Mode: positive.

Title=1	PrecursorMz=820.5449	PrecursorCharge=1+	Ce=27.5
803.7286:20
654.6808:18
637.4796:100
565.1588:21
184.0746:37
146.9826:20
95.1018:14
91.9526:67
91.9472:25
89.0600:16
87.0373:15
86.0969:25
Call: Best ion formula, uncertain: C44H80NNaO9P+. A better scan would help confirm this. Eluted at 427 s.

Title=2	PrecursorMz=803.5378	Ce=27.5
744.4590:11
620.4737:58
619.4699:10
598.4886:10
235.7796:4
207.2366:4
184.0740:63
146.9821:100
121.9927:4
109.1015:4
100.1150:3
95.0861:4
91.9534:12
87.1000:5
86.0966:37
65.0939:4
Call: Likely the lipid PC 36:5 (C44H78NO8P, [M+Na]+). What was isolated is the M+1 isotope of that ion. Eluted at 429 s.

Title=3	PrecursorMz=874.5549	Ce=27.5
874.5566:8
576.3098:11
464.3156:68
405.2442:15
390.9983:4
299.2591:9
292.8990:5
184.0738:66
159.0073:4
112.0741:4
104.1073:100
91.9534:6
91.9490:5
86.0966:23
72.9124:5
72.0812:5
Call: Low-mass fragments fit 104.1073 C5H14NO+, 86.0966 C5H12N+. Commonly read as 104.1073 (choline), though other structures fit. Eluted at 430 s.

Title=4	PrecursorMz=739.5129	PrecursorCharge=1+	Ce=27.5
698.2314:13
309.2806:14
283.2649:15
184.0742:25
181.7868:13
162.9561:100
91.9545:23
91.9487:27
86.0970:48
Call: Likely the lipid SM 34:2;O2 (C39H77N2O6P, [M+K]+). Another ion of the same compound would help confirm this. Eluted at 430 s.

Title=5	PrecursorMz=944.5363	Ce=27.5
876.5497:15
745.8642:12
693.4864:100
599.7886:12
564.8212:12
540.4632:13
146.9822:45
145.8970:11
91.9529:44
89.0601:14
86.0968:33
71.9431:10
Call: Low-mass fragments fit 89.0601 C4H9O2+, 86.0968 C5H12N+. Commonly read as 86.0968 (leucine or isoleucine immonium), though other structures fit. Eluted at 430 s.

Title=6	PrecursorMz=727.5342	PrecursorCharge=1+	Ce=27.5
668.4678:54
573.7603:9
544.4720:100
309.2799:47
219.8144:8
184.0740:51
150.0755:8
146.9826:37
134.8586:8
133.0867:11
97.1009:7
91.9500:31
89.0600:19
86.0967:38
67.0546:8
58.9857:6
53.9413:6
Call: Likely the lipid SM 33:1;O3 (C38H77N2O7P, [M+Na]+). Eluted at 432 s.

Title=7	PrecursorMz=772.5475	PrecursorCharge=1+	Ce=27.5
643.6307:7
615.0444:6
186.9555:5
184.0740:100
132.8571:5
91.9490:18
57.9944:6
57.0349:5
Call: Likely the lipid PC 34:3;O (C42H78NO9P, [M+H]+). Eluted at 432 s.

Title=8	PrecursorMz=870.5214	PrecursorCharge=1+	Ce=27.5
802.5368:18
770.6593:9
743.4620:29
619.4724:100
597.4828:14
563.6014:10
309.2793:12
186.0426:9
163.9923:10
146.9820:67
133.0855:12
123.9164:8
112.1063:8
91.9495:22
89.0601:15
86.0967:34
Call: Low-mass fragments fit 89.0601 C4H9O2+, 86.0967 C5H12N+. Commonly read as 86.0967 (leucine or isoleucine immonium), though other structures fit. Eluted at 432 s.

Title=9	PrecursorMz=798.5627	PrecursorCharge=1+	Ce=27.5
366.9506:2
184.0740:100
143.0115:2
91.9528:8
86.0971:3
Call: Likely the lipid PC 36:4;O (C44H80NO9P, [M+H]+). Eluted at 434 s.

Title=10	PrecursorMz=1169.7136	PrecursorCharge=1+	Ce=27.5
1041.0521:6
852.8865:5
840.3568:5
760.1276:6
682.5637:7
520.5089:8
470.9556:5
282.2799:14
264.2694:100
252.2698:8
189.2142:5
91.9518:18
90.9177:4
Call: Tentatively CCCCCCCCCCCCCC=CC(O)C(COC1OC(CO)C(OC2OC(CO)C(O)C(OC3(C(=O)O)CC(O)C(NC(=O)CO)C(C(O)C(O)CO)O3)C2O)C(O)C1O)NC(=O)CCCCCCCCCCCCCCC or a related isomer (C57H104N2O22, [M+H]+). Eluted at 434 s.
Possible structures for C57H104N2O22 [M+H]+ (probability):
  CCCCCCCCCCCCCC=CC(O)C(COC1OC(CO)C(OC2OC(CO)C(O)C(OC3(C(=O)O)CC(O)C(NC(=O)CO)C(C(O)C(O)CO)O3)C2O)C(O)C1O)NC(=O)CCCCCCCCCCCCCCC: 0.16
  not listed: 0.84

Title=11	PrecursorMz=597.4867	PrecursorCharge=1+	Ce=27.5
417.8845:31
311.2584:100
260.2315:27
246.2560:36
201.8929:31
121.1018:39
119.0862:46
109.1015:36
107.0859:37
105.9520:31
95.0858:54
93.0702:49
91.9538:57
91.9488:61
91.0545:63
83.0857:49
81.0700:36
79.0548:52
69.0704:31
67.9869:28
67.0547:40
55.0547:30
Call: Low-mass fragments fit 95.0858 C7H11+, 93.0702 C7H9+, 91.0545 C7H7+, 83.0857 C6H11+, 79.0548 C6H7+. Commonly read as 91.0545 (benzyl or tropylium), though other structures fit. Eluted at 434 s.

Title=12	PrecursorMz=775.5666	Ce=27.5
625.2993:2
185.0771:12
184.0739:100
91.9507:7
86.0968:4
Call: Likely the lipid PC 34:2;O (C42H80NO9P, [M+H]+). What was isolated is the M+1 isotope of that ion. Eluted at 438 s.

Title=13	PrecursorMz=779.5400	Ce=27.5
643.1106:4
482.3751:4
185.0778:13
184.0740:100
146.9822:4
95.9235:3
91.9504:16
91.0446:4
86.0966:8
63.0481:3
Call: [M+H]+ of PC 36:6, C44H76NO8P. What was isolated is the M+1 isotope of that ion. Eluted at 438 s.

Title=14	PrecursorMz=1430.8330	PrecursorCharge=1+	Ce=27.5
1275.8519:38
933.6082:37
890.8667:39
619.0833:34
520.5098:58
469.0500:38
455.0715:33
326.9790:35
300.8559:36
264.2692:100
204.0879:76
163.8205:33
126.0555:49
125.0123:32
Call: Best ion formula, uncertain: C68H124N3O28+. Likely class: Sphingolipids. Eluted at 440 s.
Possible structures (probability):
  Forssman d18:1/16:0, CCCCCCCCCCCCCC=CC(O)C(COC1OC(CO)C(OC2OC(CO)C(OC3OC(CO)C(O)C(OC4OC(CO)C(O)C(OC5OC(CO)C(O)C(O)C5NC(C)=O)C4NC(C)=O)C3O)C(O)C2O)C(O)C1O)NC(=O)CCCCCCCCCCCCCCC as [M+H]+: 0.10
  CCCCCCCCCCCCCC=CC(O)C(COC1OC(CO)C(OC2OC(CO)C(O)C(OC3OC(CO)C(OC4OC(CO)C(O)C(OC5OC(CO)C(O)C(O)C5NC(C)=O)C4O)C(O)C3NC(C)=O)C2O)C(O)C1O)NC(=O)CCCCCCCCCCCCCCC as [M+H]+: 0.06
  i-Forssman d18:1/16:0, CCCCCCCCCCCCCC=CC(O)C(COC1OC(CO)C(OC2OC(CO)C(O)C(OC3OC(CO)C(O)C(OC4OC(CO)C(O)C(OC5OC(CO)C(O)C(O)C5NC(C)=O)C4NC(C)=O)C3O)C2O)C(O)C1O)NC(=O)CCCCCCCCCCCCCCC as [M+H]+: 0.05
  i-Forssman d18:0/16:1, CCCCCCC=CCCCCCCCC(=O)NC(COC1OC(CO)C(OC2OC(CO)C(O)C(OC3OC(CO)C(O)C(OC4OC(CO)C(O)C(OC5OC(CO)C(O)C(O)C5NC(C)=O)C4NC(C)=O)C3O)C2O)C(O)C1O)C(O)CCCCCCCCCCCCCCC as [M+H]+: 0.03
  GalNAcGalGb3Cer d18:0/18:3, CCCCCC=CCC=CCC=CCCCCC(=O)NC(COC1OC(CO)C(OC2OC(CO)C(OC3OC(CO)C(O)C(OC4OC(CO)C(O)C(OC5OC(CO)C(O)C(O)C5NC(C)=O)C4O)C3O)C(O)C2O)C(O)C1O)C(O)CCCCCCCCCCCCCCC as [M+NH4]+: 0.03
  not listed: 0.73

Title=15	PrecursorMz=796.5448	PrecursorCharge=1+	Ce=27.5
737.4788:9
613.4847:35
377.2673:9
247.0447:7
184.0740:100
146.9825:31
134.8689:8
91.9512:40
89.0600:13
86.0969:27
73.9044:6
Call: Best ion formula, uncertain: C42H80NNaO9P+. Another ion of the same compound would help confirm this. Eluted at 440 s.

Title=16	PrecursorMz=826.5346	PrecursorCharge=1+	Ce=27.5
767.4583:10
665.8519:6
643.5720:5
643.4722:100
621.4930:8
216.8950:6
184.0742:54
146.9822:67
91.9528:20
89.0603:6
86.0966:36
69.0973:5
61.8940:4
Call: Ion C46H78NNaO8P+, likely [M+Na]+ of C46H78NO8P; structure open. Likely class: Glycerophospholipids. Eluted at 441 s.

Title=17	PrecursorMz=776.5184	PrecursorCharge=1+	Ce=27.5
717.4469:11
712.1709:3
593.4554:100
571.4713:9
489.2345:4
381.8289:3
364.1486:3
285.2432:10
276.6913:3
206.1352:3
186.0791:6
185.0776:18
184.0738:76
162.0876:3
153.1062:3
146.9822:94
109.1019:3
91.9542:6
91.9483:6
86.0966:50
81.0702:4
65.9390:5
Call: Tentatively the lipid PC 34:4 (C42H76NO8P, [M+Na]+). Eluted at 443 s.

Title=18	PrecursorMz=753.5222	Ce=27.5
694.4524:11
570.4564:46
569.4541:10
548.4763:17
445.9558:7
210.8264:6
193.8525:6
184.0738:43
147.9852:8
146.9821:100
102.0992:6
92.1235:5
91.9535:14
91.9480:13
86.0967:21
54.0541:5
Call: Likely the lipid PC 32:2 (C40H76NO8P, [M+Na]+). What was isolated is the M+1 isotope of that ion. Eluted at 443 s.

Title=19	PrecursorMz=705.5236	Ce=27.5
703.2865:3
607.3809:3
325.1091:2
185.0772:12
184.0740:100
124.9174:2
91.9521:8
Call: Likely the lipid PC 30:1 (C38H74NO8P, [M+H]+). What was isolated is the M+1 isotope of that ion. Eluted at 443 s.

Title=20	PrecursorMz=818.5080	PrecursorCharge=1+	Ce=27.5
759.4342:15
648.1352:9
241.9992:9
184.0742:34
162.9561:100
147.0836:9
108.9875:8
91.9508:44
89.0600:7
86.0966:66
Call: Likely the lipid PC 36:5 (C44H78NO8P, [M+K]+). Another ion of the same compound would help confirm this. Eluted at 445 s.

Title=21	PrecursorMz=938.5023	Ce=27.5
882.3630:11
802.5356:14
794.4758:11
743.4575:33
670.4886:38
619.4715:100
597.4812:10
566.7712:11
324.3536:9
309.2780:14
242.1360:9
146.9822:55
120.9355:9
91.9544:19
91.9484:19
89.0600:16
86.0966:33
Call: Low-mass fragments fit 89.0600 C4H9O2+, 86.0966 C5H12N+. Commonly read as 89.0600 (polyethylene glycol unit), 86.0966 (leucine or isoleucine immonium), though other structures fit. Eluted at 445 s.

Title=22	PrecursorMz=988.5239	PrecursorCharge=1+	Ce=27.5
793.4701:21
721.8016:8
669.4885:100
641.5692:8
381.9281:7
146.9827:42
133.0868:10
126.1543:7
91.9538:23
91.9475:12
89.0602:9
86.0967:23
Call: Low-mass fragments fit 89.0602 C4H9O2+, 86.0967 C5H12N+. Commonly read as 86.0967 (leucine or isoleucine immonium), though other structures fit. Eluted at 446 s.

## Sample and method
Source: Mus musculus
Acquired on: Thermo Q Exactive Orbitrap
Study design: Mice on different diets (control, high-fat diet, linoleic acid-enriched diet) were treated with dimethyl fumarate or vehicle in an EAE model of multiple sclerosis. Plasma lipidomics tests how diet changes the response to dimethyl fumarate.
Treatment: dimethyl fumarate
Medium: high-fat diet
Material: blood plasma
This injection: sample source: Plasma; diet: HFD
Dataset: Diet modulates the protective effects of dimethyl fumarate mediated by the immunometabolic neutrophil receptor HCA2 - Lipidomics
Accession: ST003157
